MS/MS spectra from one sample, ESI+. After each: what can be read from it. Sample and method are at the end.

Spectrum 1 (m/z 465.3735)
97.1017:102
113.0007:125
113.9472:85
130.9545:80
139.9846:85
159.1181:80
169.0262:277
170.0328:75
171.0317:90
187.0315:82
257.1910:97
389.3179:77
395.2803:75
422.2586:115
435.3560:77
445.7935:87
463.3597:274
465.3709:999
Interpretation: Fragments with one fitting formula: 159.1181 C12H15+, 97.1017 C7H13+. No confident formula. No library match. It comes off at 11.2 min.

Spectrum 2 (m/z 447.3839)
95.0862:58 = C7H11+
97.1015:69 = C7H13+
140.0720:56
151.0765:106 = C9H11O2+
159.1155:61 = C12H15+
165.0901:196 = C10H13O2+
167.0723:60
169.0858:164 = C9H13O3+
173.1358:59
177.0901:200 = C11H13O2+
187.0371:71
219.1349:60
409.3434:81
411.3566:60
429.3713:358 = C29H49O2+ loss of H2O
430.3832:61
445.2373:148
447.3867:999 = C29H51O3+ (precursor)
Interpretation: Ion C29H51O3+, likely [M+H]+ of C29H50O3; structure open. Confidence 0.90. It comes off at 11.2 min.
Chance of each structure for C29H50O3 [M+H]+: Tocopherylquinone, CC1=C(C)C(=O)C(CCC(C)(O)CCCC(C)CCCC(C)CCCC(C)C)=C(C)C1=O (0.49); CCCCCCCCCCCCCCCCC(C)(O)CCC1=C(C)C(=O)C(C)=C(C)C1=O (0.10); other (0.41)

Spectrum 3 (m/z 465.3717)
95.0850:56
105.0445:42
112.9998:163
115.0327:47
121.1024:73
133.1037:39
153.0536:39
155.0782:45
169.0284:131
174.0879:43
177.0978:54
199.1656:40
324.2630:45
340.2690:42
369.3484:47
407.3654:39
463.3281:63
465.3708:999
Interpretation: Fragments with one fitting formula: 121.1024 C9H13+. No confident formula. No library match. It comes off at 11.2 min.

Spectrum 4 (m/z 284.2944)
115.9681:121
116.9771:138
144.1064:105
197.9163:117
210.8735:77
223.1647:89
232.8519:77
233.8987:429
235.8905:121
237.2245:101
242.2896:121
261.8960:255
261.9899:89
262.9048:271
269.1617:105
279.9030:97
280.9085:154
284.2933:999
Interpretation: Best ion formula, uncertain: C18H38NO+. Much of the strong signal is not assigned to this ion. It comes off at 11.2 min.

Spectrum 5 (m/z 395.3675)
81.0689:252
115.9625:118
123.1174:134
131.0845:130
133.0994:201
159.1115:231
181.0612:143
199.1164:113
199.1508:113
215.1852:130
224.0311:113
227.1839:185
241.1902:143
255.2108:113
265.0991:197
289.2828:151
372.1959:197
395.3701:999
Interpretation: Best ion formula, uncertain: C29H47+. A better scan would help confirm this. Much of the strong signal is not assigned to this ion. It comes off at 11.2 min.

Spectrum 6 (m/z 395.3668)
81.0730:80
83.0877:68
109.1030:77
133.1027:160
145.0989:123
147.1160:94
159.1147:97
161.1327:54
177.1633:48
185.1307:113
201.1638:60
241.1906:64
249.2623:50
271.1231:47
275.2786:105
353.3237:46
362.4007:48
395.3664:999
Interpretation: Best ion formula, uncertain: C29H47+. It comes off at 11.3 min.

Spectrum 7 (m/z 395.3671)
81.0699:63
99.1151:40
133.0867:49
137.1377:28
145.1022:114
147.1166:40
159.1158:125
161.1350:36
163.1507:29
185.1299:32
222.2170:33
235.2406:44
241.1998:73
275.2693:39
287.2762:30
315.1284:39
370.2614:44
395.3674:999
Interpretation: Best ion formula, uncertain: C29H47+. A better scan would help confirm this. It comes off at 11.3 min.

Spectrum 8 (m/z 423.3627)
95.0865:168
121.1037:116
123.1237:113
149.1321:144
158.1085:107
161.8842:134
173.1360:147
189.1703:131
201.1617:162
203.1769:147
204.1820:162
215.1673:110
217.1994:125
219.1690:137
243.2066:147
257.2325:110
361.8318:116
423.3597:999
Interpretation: Best ion formula, uncertain: C30H47O+. Much of the strong signal is not assigned to this ion. It comes off at 11.3 min.

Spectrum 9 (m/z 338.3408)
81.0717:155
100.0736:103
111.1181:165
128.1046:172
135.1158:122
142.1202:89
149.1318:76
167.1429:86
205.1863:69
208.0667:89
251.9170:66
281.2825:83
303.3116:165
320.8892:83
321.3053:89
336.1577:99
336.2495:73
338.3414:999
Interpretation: Best ion formula, uncertain: C22H44NO+. A better scan would help confirm this. It comes off at 11.3 min.

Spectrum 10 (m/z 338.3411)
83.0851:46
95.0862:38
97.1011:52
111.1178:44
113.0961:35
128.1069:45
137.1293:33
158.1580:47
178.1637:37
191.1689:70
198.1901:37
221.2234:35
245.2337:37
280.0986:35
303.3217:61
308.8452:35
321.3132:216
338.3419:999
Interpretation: Best ion formula, uncertain: C22H44NO+. It comes off at 11.3 min.

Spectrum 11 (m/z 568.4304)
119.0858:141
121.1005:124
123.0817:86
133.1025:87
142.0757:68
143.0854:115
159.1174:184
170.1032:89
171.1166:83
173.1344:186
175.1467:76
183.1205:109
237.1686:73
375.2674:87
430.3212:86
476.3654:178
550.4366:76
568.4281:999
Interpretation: Fragments with one fitting formula: 171.1166 C13H15+, 159.1174 C12H15+, 143.0854 C11H11+, 123.0817 C8H11O+, 119.0858 C9H11+. No confident formula. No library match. It comes off at 11.3 min.

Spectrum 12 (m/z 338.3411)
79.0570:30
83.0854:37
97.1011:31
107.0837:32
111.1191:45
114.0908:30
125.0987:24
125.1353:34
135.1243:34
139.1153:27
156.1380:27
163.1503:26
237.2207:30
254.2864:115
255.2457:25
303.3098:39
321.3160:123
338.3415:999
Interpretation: Best ion formula, uncertain: C22H44NO+. It comes off at 11.3 min.

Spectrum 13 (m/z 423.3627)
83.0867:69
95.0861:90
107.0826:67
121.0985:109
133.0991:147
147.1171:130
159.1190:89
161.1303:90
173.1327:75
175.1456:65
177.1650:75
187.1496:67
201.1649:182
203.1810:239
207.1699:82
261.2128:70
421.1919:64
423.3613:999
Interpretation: Best ion formula, uncertain: C30H47O+. It comes off at 11.3 min.

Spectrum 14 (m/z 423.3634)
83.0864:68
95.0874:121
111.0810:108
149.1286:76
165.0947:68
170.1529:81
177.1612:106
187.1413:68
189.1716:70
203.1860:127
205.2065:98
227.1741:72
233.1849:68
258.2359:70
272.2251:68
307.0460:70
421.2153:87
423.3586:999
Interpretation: Best ion formula, uncertain: C30H47O+. A better scan would help confirm this. It comes off at 11.3 min.

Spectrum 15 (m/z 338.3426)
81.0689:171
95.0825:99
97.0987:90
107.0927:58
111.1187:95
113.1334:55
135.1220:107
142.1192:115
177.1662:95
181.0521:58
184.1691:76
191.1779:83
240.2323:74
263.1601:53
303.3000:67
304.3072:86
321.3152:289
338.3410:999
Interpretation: Tentatively the lipid FA 22:1 amide (C22H43NO, [M+H]+). It comes off at 11.3 min.

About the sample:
Source: Mus musculus
Acquired on: maXis
Material: cecum
Treatment: control with PIC
Project: CalTech murine model autism study
Tags: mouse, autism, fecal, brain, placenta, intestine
